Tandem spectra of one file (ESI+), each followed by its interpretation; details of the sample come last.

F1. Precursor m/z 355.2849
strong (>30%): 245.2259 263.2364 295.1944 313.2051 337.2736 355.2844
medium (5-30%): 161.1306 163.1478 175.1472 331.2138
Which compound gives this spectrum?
Ion C21H39O4+, likely [M+H]+ of C21H38O4; structure open. Confidence 0.90. Observed at 133 s.
Peak formulas, by exact mass: 163.1478 = C12H19+ (loss of C9H20O4) | 245.2259 = C18H29+ (loss of C3H10O4) | 263.2364 = C18H31O+ (loss of C3H8O3) | 337.2736 = C21H37O3+ (loss of H2O) | 355.2844 = C21H39O4+ precursor

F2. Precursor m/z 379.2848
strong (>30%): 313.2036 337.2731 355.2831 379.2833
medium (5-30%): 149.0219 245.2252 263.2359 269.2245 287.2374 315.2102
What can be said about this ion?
Ion formula probably C23H39O4+. A better scan would help confirm this. Observed at 134 s.

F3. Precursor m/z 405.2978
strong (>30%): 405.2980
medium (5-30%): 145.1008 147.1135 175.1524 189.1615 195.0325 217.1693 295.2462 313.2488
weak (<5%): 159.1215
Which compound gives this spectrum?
Ion formula probably C25H41O4+. A better scan would help confirm this. Observed at 140 s.

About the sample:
Species: Rattus norvegicus
Preparation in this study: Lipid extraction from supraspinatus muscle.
Study design: Rats received bilateral rotator cuff tears of the supraspinatus muscle. Muscle lipidomes were profiled at 0, 10, 30 and 60 days after surgery to follow changes over time.
Health: rotator cuff tear
Time: 0 days after surgery
Setting: right shoulder
Material: supraspinatus muscle
Project: Metabolomics Workbench ST000666 - GNPS - Rat Rotator Cuff Lipidomics
